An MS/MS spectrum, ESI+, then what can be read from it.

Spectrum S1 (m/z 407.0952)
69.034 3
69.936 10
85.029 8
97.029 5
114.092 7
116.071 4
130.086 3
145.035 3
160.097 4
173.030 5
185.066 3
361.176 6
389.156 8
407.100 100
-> Fragments with one fitting formula: 160.097 C7H14NO3+, 114.092 C6H12NO+, 97.029 C5H5O2+. Collision energy 27.5.

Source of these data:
Source given for the study: Laurus nobilis
Acquired on: Q Exactive
Study: Reference metabolome of Laurus nobilis, several tissues, redundant spectra removed
